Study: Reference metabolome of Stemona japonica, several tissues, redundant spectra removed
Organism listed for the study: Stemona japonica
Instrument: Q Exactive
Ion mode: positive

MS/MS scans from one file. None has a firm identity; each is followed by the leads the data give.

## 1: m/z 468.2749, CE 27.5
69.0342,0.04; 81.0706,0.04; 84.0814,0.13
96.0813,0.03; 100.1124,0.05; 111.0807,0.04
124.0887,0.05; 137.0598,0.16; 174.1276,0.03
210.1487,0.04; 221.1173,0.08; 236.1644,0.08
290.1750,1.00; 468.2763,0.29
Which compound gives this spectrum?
Ion formula probably C28H38NO5+. Confidence 0.81.
Peak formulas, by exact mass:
468.2763 C28H38NO5+ precursor
290.1750 C17H24NO3+ loss of C11H14O2
236.1644 C14H22NO2+
221.1173 C13H17O3+
210.1487 C12H20NO2+
137.0598 C8H9O2+
111.0807 C7H11O+
100.1124 C6H14N+
84.0814 C5H10N+

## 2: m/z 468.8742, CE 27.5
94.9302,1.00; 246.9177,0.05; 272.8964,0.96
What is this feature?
Likely inorganic or metal-containing ion. Confidence 0.65.

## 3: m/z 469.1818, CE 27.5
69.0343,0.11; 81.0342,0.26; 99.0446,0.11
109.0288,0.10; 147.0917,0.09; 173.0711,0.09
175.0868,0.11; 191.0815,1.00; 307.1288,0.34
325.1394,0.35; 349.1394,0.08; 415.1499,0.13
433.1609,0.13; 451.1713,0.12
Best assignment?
Ion formula probably C21H29N2O10+. Confidence 0.85.
Peak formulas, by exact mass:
451.1713 C21H27N2O9+ loss of H2O
433.1609 C21H25N2O8+ loss of 2 H2O
415.1499 C21H23N2O7+ loss of 3 H2O
349.1394 C17H21N2O6+ loss of C4H8O4
325.1394 C15H21N2O6+ loss of C6H8O4
307.1288 C15H19N2O5+ loss of C6H10O5
191.0815 C10H11N2O2+
175.0868 C10H11N2O+
173.0711 C10H9N2O+
147.0917 C9H11N2+
109.0288 C6H5O2+
99.0446 C5H7O2+
81.0342 C5H5O+
69.0343 C4H5O+

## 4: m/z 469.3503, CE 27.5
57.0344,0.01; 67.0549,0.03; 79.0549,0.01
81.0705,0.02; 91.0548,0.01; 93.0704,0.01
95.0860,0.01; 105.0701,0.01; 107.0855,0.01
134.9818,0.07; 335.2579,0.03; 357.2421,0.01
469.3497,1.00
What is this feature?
By mass alone: 107.0855 C8H11+, 105.0701 C8H9+, 95.0860 C7H11+, 93.0704 C7H9+, 91.0548 C7H7+, 81.0705 C6H9+.

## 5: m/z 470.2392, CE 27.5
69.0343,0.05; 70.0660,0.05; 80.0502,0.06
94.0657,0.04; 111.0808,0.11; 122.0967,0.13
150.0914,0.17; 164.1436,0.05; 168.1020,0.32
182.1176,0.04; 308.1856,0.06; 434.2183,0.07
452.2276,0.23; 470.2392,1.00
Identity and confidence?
C23H36NO9+; most likely C23H35NO9 as [M+H]+. No structure assigned. Confidence 0.86.
Peak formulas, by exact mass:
470.2392 C23H36NO9+ precursor
452.2276 C23H34NO8+ loss of H2O
434.2183 C23H32NO7+ loss of 2 H2O
308.1856 C17H26NO4+ loss of C6H10O5
182.1176 C10H16NO2+
168.1020 C9H14NO2+
164.1436 C11H18N+
150.0914 C9H12NO+
122.0967 C8H12N+
111.0808 C7H11O+
94.0657 C6H8N+
80.0502 C5H6N+
70.0660 C4H8N+
69.0343 C4H5O+
Candidates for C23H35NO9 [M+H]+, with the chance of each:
CCCC(=O)OC(C)C1(O)CC(C)C(C)(O)C(=O)OCC2=CCN(C)CCC(OC1=O)C2=O (in silico) (0.11)
other (0.89)

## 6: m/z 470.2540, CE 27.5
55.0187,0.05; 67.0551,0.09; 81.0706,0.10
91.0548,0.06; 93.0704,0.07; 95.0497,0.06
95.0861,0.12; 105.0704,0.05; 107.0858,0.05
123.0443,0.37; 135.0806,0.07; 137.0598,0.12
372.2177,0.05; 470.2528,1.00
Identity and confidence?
Ranked ion formulas (unconfirmed): C27H36NO6+ (score 0.66, explains 68%). If C27H36NO6+: fragments: 372.2177 C22H30NO4+, 137.0598 C8H9O2+, 135.0806 C9H11O+, 123.0443 C7H7O2+, 107.0858 C8H11+, 105.0704 C8H9+, 95.0861 C7H11+, 95.0497 C6H7O+, 93.0704 C7H9+, 91.0548 C7H7+, 81.0706 C6H9+, 67.0551 C5H7+, 55.0187 C3H3O+.

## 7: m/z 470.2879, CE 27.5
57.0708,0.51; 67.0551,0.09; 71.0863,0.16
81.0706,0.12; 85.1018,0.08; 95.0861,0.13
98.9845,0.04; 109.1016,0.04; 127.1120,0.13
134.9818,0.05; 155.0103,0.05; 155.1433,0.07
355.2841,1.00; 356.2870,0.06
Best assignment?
The ion is C21H45NO8P+. Confidence 1.00.
Peak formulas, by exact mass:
155.1433 C10H19O+
155.0103 C3H8O5P+
127.1120 C8H15O+
109.1016 C8H13+
95.0861 C7H11+
85.1018 C6H13+
81.0706 C6H9+
71.0863 C5H11+
67.0551 C5H7+
57.0708 C4H9+

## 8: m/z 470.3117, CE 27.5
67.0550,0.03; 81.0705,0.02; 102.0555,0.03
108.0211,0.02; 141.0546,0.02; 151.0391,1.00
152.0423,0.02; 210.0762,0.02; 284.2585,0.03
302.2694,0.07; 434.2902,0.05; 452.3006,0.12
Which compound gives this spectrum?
Ion formula probably C25H44NO7+. Confidence 0.84.
Peak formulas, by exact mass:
452.3006 C25H42NO6+ loss of H2O
434.2902 C25H40NO5+ loss of 2 H2O
302.2694 C17H36NO3+ loss of C8H8O4
151.0391 C8H7O3+

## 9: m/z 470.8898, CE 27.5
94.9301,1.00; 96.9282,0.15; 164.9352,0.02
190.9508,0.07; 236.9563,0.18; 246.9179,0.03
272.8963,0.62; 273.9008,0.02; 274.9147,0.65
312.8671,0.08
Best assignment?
Likely inorganic or metal-containing ion. Confidence 0.65.

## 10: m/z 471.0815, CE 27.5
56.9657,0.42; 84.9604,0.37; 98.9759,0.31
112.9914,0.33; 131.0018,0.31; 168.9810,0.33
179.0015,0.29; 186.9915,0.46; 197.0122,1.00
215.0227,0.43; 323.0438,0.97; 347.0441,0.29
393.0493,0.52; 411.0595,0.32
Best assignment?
Precursor loses C2H4O2 to 411.0595.

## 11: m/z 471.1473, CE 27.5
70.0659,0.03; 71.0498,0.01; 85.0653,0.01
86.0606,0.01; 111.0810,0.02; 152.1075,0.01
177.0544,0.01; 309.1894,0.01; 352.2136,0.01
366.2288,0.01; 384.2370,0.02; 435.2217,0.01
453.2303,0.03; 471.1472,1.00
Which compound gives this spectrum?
By mass alone: 152.1075 C9H14NO+, 111.0810 C7H11O+, 86.0606 C4H8NO+, 85.0653 C5H9O+.

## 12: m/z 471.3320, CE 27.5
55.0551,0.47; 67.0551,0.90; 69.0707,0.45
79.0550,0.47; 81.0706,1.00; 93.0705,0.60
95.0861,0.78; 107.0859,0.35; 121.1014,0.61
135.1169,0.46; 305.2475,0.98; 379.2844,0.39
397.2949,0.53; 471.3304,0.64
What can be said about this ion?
By mass alone: 135.1169 C10H15+, 121.1014 C9H13+, 107.0859 C8H11+, 95.0861 C7H11+, 93.0705 C7H9+.

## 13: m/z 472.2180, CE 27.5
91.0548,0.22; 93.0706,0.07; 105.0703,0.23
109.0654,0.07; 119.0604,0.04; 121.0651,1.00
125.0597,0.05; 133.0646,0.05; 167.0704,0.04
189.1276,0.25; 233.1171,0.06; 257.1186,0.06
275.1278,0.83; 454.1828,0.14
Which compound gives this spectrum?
Ion formula probably C22H34NO10+. Confidence 0.66.
Peak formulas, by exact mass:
454.1828 C22H30O10+•
275.1278 C16H19O4+ loss of C6H15NO6
233.1171 C14H17O3+
189.1276 C13H17O+
167.0704 C9H11O3+
133.0646 C9H9O+
125.0597 C7H9O2+
121.0651 C8H9O+
109.0654 C7H9O+
105.0703 C8H9+
93.0706 C7H9+
91.0548 C7H7+

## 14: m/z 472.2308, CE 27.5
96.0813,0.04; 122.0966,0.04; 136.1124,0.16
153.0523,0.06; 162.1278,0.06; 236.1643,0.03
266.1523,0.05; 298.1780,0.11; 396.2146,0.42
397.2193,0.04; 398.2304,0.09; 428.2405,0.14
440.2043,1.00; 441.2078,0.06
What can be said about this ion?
Ion formula probably C24H35NNaO7+. Confidence 0.61.
Peak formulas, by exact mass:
440.2043 C23H31NNaO6+ loss of CH4O
428.2405 C23H35NNaO5+ loss of CO2
398.2304 C22H33NNaO4+ loss of C2H2O3
396.2146 C22H31NNaO4+ loss of C2H4O3
298.1780 C17H25NNaO2+ loss of C7H10O5
266.1523 C16H21NNaO+
162.1278 C11H16N+
153.0523 C6H10NaO3+
136.1124 C9H14N+
122.0966 C8H12N+

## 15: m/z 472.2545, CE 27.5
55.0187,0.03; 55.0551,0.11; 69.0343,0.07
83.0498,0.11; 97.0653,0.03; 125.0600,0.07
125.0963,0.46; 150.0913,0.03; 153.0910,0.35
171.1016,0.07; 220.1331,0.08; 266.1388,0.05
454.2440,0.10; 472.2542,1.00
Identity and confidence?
Ion formula probably C23H38NO9+. Confidence 0.79.
Peak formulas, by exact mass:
472.2542 C23H38NO9+ precursor
454.2440 C23H36NO8+ loss of H2O
266.1388 C14H20NO4+
220.1331 C13H18NO2+
171.1016 C9H15O3+
153.0910 C9H13O2+
150.0913 C9H12NO+
125.0963 C8H13O+
125.0600 C7H9O2+
97.0653 C6H9O+
83.0498 C5H7O+
69.0343 C4H5O+
55.0551 C4H7+
55.0187 C3H3O+

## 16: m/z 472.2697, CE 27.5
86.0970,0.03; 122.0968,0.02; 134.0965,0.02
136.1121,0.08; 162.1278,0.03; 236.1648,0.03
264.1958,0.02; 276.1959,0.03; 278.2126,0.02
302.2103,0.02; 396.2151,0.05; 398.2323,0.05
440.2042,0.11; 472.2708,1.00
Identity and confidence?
Ion formula probably C27H38NO6+. Confidence 0.85.
Peak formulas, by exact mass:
472.2708 C27H38NO6+ precursor
398.2323 C24H32NO4+ loss of C3H6O2
278.2126 C17H28NO2+ loss of C10H10O4
276.1959 C17H26NO2+ loss of C10H12O4
264.1958 C16H26NO2+
236.1648 C14H22NO2+
162.1278 C11H16N+
136.1121 C9H14N+
134.0965 C9H12N+
122.0968 C8H12N+
86.0970 C5H12N+

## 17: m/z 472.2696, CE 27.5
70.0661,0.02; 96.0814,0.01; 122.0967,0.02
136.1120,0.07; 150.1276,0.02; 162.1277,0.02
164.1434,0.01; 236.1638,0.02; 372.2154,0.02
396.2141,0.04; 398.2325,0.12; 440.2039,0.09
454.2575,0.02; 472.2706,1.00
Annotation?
Ion formula probably C27H38NO6+. Confidence 0.85.
Peak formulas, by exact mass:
472.2706 C27H38NO6+ precursor
454.2575 C27H36NO5+ loss of H2O
398.2325 C24H32NO4+ loss of C3H6O2
236.1638 C14H22NO2+
164.1434 C11H18N+
162.1277 C11H16N+
150.1276 C10H16N+
136.1120 C9H14N+
122.0967 C8H12N+
96.0814 C6H10N+
70.0661 C4H8N+

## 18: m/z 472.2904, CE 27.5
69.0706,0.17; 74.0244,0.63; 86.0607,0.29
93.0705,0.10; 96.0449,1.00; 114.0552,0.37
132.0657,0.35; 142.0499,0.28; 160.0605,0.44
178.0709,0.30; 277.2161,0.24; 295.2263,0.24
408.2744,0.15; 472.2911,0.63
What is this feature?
Ion formula probably C24H42NO8+. Confidence 0.85.
Peak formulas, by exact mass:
472.2911 C24H42NO8+ precursor
408.2744 C23H38NO5+ loss of CH2O2 + H2O
295.2263 C18H31O3+ loss of C6H11NO5
277.2161 C18H29O2+ loss of C6H13NO6
178.0709 C6H12NO5+
160.0605 C6H10NO4+
142.0499 C6H8NO3+
132.0657 C5H10NO3+
114.0552 C5H8NO2+
96.0449 C5H6NO+
93.0705 C7H9+
86.0607 C4H8NO+
74.0244 C2H4NO2+
69.0706 C5H9+

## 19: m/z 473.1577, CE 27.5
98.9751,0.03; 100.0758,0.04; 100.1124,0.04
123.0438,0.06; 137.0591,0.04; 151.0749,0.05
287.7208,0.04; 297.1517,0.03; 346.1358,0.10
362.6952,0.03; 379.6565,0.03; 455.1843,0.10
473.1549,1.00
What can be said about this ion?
By mass alone: 123.0438 C7H7O2+, 100.1124 C6H14N+, 100.0758 C5H10NO+.

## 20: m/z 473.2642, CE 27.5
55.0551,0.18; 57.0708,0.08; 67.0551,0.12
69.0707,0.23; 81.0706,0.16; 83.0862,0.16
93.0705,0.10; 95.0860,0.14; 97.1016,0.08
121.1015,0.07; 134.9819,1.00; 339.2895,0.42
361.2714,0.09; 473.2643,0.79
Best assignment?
Tentatively CCCCCCCCC=CCCCCCCCC(=O)OCC(O)COP(=O)(O)OC or a related isomer (C22H43O7P, [M+Na]+). Confidence 0.51.
Peak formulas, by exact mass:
473.2643 C22H43NaO7P+ precursor
361.2714 C21H38NaO3+ loss of CH5O4P
339.2895 C21H39O3+ loss of CH4NaO4P
134.9819 CH5NaO4P+
121.1015 C9H13+
97.1016 C7H13+
95.0860 C7H11+
93.0705 C7H9+
83.0862 C6H11+
81.0706 C6H9+
69.0707 C5H9+
67.0551 C5H7+
57.0708 C4H9+
55.0551 C4H7+
Candidates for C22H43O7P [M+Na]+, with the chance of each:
CCCCCCCCC=CCCCCCCCC(=O)OCC(O)COP(=O)(O)OC (0.36)
CCCCCCCCC=CCCCCCCCC(=O)OC(CO)COP(=O)(O)OC (0.16)
other (0.48)

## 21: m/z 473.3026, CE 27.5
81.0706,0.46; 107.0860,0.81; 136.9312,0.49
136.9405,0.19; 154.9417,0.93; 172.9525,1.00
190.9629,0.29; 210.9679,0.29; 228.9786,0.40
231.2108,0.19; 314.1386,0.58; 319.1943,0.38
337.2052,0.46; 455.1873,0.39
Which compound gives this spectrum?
By mass alone: 107.0860 C8H11+.

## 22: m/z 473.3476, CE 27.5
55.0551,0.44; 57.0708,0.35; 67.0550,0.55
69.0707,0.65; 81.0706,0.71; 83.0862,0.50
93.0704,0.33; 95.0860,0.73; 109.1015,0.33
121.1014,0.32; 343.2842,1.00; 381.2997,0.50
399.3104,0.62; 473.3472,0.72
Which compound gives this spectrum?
Ion formula probably C26H49O7+. Confidence 0.67.
Peak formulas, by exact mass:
473.3472 C26H49O7+ precursor
399.3104 C23H43O5+ loss of C3H6O2
381.2997 C23H41O4+ loss of C3H8O3
343.2842 C20H39O4+ loss of C6H10O3
121.1014 C9H13+
109.1015 C8H13+
95.0860 C7H11+
93.0704 C7H9+
83.0862 C6H11+
81.0706 C6H9+
69.0707 C5H9+
67.0550 C5H7+
57.0708 C4H9+
55.0551 C4H7+

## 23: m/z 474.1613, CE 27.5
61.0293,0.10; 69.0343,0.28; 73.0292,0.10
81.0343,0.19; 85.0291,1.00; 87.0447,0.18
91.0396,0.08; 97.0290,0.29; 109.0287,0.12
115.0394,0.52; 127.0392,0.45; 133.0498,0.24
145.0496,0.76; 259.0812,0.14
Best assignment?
C20H28NO12+; most likely C20H24O12 as [M+NH4]+. No structure assigned. Confidence 0.82.
Peak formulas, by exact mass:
259.0812 C11H15O7+
145.0496 C6H9O4+
133.0498 C5H9O4+
127.0392 C6H7O3+
115.0394 C5H7O3+
109.0287 C6H5O2+
97.0290 C5H5O2+
91.0396 C3H7O3+
87.0447 C4H7O2+
85.0291 C4H5O2+
81.0343 C5H5O+
73.0292 C3H5O2+
69.0343 C4H5O+
61.0293 C2H5O2+

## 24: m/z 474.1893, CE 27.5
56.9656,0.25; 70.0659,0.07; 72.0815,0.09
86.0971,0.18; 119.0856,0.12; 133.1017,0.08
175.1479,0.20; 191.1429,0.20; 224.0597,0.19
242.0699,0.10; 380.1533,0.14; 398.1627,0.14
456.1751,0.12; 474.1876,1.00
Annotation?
By mass alone: 133.1017 C10H13+, 119.0856 C9H11+.

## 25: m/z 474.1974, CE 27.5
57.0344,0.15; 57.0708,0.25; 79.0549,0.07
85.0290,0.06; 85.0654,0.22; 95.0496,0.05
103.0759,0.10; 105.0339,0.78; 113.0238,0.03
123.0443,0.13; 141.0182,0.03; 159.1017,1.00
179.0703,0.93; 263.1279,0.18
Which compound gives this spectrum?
Ranked ion formulas (unconfirmed): C21H32NO11+ (score 0.87, explains 82%). If right, neutral C21H28O11, [M+NH4]+. If C21H32NO11+: main product ions: 263.1279 C15H19O4+, 179.0703 C10H11O3+, 159.1017 C8H15O3+, 123.0443 C7H7O2+, 105.0339 C7H5O+, 103.0759 C5H11O2+, 95.0496 C6H7O+, 85.0654 C5H9O+, 85.0290 C4H5O2+, 79.0549 C6H7+, 57.0708 C4H9+, 57.0344 C3H5O+.

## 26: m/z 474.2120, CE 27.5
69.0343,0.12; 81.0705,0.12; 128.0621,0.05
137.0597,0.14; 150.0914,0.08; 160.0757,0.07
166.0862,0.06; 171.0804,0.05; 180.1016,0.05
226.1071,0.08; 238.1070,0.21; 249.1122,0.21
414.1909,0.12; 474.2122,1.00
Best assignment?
C25H32NO8+; most likely C25H31NO8 as [M+H]+. No structure assigned. Confidence 0.83.
Peak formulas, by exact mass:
474.2122 C25H32NO8+ precursor
414.1909 C23H28NO6+ loss of C2H4O2
249.1122 C14H17O4+
238.1070 C12H16NO4+
226.1071 C11H16NO4+
180.1016 C10H14NO2+
171.0804 C12H11O+
166.0862 C9H12NO2+
160.0757 C10H10NO+
150.0914 C9H12NO+
137.0597 C8H9O2+
128.0621 C10H8+•
81.0705 C6H9+
69.0343 C4H5O+

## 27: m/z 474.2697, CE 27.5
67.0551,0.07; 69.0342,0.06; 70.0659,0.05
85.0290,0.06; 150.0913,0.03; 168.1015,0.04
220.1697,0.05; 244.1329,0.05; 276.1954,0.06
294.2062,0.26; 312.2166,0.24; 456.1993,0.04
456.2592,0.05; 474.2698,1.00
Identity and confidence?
C23H40NO9+; most likely C23H39NO9 as [M+H]+. No structure assigned. Confidence 0.70.
Peak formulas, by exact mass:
474.2698 C23H40NO9+ precursor
456.2592 C23H38NO8+ loss of H2O
312.2166 C17H30NO4+ loss of C6H10O5
294.2062 C17H28NO3+ loss of C6H12O6
276.1954 C17H26NO2+ loss of C6H14O7
244.1329 C15H18NO2+
220.1697 C14H22NO+
168.1015 C9H14NO2+
150.0913 C9H12NO+
85.0290 C4H5O2+
70.0659 C4H8N+
69.0342 C4H5O+
67.0551 C5H7+

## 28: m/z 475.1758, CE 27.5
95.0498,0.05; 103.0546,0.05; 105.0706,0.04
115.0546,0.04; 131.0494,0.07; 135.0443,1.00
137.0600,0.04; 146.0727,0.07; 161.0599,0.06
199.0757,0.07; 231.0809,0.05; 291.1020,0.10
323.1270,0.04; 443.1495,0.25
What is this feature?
Ranked ion formulas (unconfirmed): C28H27O7+ (score 0.77, explains 91%). If C28H27O7+: peaks explained: 443.1495 C27H23O6+, 323.1270 C20H19O4+, 291.1020 C19H15O3+, 231.0809 C17H11O+, 199.0757 C13H11O2+, 161.0599 C10H9O2+, 135.0443 C8H7O2+, 131.0494 C9H7O+, 103.0546 C8H7+, 95.0498 C6H7O+. Precursor loses CH4O to 443.1495.

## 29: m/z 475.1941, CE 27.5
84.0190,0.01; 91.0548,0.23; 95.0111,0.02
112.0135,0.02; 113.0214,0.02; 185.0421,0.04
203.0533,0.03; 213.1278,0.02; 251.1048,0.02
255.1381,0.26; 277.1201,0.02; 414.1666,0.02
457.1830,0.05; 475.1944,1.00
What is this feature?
Precursor loses H2O to 457.1830. By mass alone: 91.0548 C7H7+. Commonly read as 91.0548 (benzyl or tropylium), though other structures fit.
